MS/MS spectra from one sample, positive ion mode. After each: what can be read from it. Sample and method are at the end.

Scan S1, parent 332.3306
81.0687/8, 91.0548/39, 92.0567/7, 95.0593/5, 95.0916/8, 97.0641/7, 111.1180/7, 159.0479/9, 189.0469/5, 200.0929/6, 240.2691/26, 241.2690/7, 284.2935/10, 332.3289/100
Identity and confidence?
Likely Benzyl-dimethyl-tetradecylammonium, CCCCCCCCCCCCCC[N+](C)(C)Cc1ccccc1 or a close isomer (C23H42N, [M]+). Retention time: 5.5 min.

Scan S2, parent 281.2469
81.0696/29 C6H9+, 83.0846/40 C6H11+, 95.0853/29 C7H11+, 97.1011/49 C7H13+, 111.1174/26 C8H15+, 133.0999/24, 151.1109/20 C10H15O+, 161.1336/25, 165.1280/16 C11H17O+, 167.1432/19 C11H19O+, 175.1466/27, 179.1422/36 C12H19O+, 193.1579/17 C13H21O+ loss of C5H12O, 221.2263/19 C16H29+ loss of C2H4O2, 245.2257/100 C18H29+ loss of 2 H2O, 246.2317/18, 263.2374/87 C18H31O+ loss of H2O, 264.2379/17
Annotation?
Likely formula C18H32O2 ([M+H]+, ion C18H33O2+). Class: Fatty Acyls. Retention time: 5.0 min.

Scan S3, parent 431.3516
81.0666/4, 83.0858/10 C6H11+, 123.0791/15, 151.0744/100 C9H11O2+, 152.0789/20, 153.0810/4, 177.0883/7, 191.1054/8 C12H15O2+, 203.1059/7 C13H15O2+, 205.1247/10, 217.1248/4, 221.1176/15 C13H17O3+, 222.1201/3, 231.1418/6, 232.1413/4, 413.3463/8, 414.3372/3, 431.3510/53 C28H47O3+ (precursor)
What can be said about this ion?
Composition C28H47O3+; not identified further. This scan alone may not settle the call. Retention time: 5.8 min.

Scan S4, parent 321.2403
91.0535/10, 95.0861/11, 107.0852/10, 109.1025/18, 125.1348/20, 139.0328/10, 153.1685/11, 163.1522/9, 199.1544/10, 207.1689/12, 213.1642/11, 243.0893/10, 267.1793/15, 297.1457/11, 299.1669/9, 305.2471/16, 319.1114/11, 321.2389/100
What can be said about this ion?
Ion formula probably C18H34NaO3+. This scan alone may not settle the call. Retention time: 5.0 min.

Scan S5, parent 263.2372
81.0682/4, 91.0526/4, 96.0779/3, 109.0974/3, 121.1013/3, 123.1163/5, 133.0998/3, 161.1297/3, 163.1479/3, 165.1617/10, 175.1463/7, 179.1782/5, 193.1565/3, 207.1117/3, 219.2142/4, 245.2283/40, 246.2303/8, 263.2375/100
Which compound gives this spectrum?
Composition C18H31O+; not identified further. Retention time: 5.0 min.

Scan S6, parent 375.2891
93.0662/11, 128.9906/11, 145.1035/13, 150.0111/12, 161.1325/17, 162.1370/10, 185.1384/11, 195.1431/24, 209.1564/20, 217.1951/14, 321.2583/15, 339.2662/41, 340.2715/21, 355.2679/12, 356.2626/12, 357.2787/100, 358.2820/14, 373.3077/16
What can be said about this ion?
Composition C24H39O3+; not identified further. Retention time: 5.3 min.

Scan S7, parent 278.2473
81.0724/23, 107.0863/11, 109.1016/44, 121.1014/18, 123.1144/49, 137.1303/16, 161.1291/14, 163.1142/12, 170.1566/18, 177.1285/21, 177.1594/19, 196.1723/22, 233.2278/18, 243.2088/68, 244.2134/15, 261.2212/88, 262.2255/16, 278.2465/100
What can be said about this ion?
Composition C18H32NO+; not identified further. Retention time: 5.3 min.

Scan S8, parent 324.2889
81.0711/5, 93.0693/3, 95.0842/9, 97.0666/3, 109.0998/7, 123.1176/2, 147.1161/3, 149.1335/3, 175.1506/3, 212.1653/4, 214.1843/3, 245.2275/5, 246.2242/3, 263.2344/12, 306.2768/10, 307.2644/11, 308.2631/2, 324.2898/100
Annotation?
Composition C20H38NO2+; not identified further. This scan alone may not settle the call. Retention time: 5.5 min.

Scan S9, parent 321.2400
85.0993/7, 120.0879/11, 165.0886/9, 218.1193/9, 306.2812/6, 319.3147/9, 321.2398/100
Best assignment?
Ion formula probably C18H34NaO3+. This scan alone may not settle the call. Retention time: 5.6 min.

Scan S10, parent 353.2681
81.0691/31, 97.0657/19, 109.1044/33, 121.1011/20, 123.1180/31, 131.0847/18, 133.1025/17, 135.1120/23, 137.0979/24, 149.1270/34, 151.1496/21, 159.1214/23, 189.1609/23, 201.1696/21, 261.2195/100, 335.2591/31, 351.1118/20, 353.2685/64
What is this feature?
Composition C21H37O4+; not identified further. Retention time: 5.5 min.

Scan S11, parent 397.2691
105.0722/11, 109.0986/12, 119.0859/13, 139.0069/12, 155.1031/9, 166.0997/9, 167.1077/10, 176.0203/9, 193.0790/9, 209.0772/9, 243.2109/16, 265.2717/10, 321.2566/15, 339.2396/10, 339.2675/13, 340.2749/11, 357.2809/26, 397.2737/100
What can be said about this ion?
Fragments with one fitting formula: 119.0859 C9H11+. Formula: undetermined. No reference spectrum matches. Retention time: 5.7 min.

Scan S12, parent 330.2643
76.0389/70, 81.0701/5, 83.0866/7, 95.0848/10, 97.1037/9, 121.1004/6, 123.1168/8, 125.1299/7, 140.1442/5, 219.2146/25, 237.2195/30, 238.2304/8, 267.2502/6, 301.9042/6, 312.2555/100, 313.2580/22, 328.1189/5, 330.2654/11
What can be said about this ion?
Composition C18H36NO4+; not identified further. This scan alone may not settle the call. Retention time: 5.0 min.

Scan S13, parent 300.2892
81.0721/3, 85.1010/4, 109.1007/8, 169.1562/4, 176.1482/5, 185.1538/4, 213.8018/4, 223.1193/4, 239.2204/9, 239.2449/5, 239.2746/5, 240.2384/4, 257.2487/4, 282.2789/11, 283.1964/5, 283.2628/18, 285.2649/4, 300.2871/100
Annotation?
Likely Palmitoylethanolamide, CCCCCCCCCCCCCCCC(=O)NCCO or a close isomer (C18H37NO2, [M+H]+). Retention time: 5.8 min.

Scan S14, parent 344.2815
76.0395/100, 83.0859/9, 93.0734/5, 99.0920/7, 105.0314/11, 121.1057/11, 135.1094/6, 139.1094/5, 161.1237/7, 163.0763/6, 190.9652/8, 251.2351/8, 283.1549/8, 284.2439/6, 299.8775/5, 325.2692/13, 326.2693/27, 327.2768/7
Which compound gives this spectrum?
Fragments with one fitting formula: 99.0920 C5H11N2+, 83.0859 C6H11+, 76.0395 C2H6NO2+. Formula: undetermined. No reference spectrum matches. Retention time: 5.3 min.

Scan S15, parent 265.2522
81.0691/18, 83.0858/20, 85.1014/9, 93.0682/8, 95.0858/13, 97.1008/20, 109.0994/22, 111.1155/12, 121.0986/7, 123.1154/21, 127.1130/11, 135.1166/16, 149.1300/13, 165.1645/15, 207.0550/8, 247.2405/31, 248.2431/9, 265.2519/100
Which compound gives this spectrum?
Composition C18H33O+; not identified further. Retention time: 5.4 min.

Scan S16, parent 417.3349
81.0696/3, 83.0850/4 C6H11+, 85.0297/4, 99.0406/3, 119.0838/2, 123.1092/2, 131.0673/2, 137.0141/2, 137.0589/100 C8H9O2+, 138.0604/14, 165.0904/3, 175.0739/2, 177.0914/4 C11H13O2+, 207.1029/12, 208.1028/3, 399.3238/5 C27H43O2+ loss of H2O, 415.3218/3, 417.3364/19 C27H45O3+ (precursor)
Identity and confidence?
Composition C27H45O3+; not identified further. This scan alone may not settle the call. Retention time: 5.5 min.

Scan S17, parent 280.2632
81.0696/19 C6H9+, 83.0851/28 C6H11+, 95.0851/43 C7H11+, 97.1000/25 C7H13+, 109.1009/32 C8H13+, 121.1008/15 C9H13+, 123.1166/29 C9H15+, 128.1067/11 C7H14NO+, 151.1468/14, 161.1321/17, 175.1459/22, 179.1800/20 C13H23+, 184.1678/18, 219.2088/11, 245.2263/54 C18H29+ loss of H2O + NH3, 263.2364/96 C18H31O+ loss of NH3, 264.2388/19, 280.2628/100 C18H34NO+ (precursor)
What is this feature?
Likely the lipid FA 18:2 amide (C18H33NO, [M+H]+). Retention time: 5.8 min.

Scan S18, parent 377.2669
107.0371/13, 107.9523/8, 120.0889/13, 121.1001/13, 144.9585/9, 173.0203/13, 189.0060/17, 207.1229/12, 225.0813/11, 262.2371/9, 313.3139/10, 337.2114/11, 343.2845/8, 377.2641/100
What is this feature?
Ion formula probably C21H38NaO4+. This scan alone may not settle the call. Retention time: 5.8 min.

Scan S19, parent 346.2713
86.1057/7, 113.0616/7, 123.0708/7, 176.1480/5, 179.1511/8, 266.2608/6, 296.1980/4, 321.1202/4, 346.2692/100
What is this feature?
Composition C20H37NNaO2+; not identified further. Another ion of the same compound would help confirm this. Retention time: 5.5 min.

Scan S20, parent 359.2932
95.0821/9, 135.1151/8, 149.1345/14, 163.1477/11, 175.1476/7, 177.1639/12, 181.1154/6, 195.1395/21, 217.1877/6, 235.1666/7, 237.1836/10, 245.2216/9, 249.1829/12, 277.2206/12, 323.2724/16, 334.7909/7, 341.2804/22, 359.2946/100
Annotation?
Composition C24H39O2+; not identified further. Retention time: 5.1 min.

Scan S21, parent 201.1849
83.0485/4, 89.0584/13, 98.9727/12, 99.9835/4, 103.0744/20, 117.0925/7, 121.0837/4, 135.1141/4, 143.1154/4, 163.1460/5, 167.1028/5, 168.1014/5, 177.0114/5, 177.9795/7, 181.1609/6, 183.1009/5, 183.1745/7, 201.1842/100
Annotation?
Composition C12H25O2+; not identified further. Retention time: 5.1 min.

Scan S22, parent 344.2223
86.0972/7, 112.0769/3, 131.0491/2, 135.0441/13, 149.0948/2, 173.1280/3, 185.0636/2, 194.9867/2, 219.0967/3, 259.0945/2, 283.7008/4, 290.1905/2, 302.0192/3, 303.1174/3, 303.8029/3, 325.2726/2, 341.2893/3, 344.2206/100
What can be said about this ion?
Likely formula C21H29NO3 ([M+H]+, ion C21H30NO3+). Retention time: 5.1 min.

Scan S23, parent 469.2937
83.0852/13 C6H11+, 85.1068/10, 97.1009/23 C7H13+, 98.9830/46 H4O4P+, 111.1136/10, 137.0856/9, 155.0103/100 C3H8O5P+, 173.0200/27 C3H10O6P+, 221.2260/10 C16H29+, 223.9942/10, 229.0483/45, 254.0479/10, 279.9360/10, 287.1883/9, 327.2904/20 C20H39O3+, 328.2811/11, 395.2519/17, 466.2988/12
Best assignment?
Likely the lipid LPG O-16:1 (C22H45O8P, [M+H]+). Retention time: 5.0 min.

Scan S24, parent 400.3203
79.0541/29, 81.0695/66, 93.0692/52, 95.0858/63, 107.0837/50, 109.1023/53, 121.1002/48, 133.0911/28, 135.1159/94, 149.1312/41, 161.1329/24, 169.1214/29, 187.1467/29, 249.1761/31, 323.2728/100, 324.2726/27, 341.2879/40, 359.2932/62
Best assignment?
Ion formula probably C26H42NO2+. Retention time: 5.2 min.

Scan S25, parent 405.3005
97.9908/6, 123.0832/12, 145.1030/8, 151.0747/100 C9H11O2+, 152.0772/10, 190.0980/7, 191.1089/15, 192.1121/8, 205.1204/12, 228.1125/8, 269.0781/6, 287.1254/6, 335.1977/7, 354.0955/6, 376.1384/7, 383.1490/8, 387.2902/20 C25H39O3+ loss of H2O, 394.2780/6
What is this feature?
Ion formula probably C25H41O4+. Retention time: 5.9 min.
Candidates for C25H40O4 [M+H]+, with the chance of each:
  0.19 11'-Carboxy-gamma-chromanol, Cc1c(O)cc2c(c1C)OC(C)(CCCC(C)CCCC(C)CCC(=O)O)CC2
  0.05 COCCCOc1cc(CC(CC=CCC(C=O)C(C)C)C(C)C)ccc1OC
  0.76 none of these

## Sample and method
Source: Homo sapiens
Instrument: maXis
Material: feces
Clinical group: healthy
Extract: methanol-water (1:1)
Method: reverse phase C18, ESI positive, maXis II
Project: twin study
MassIVE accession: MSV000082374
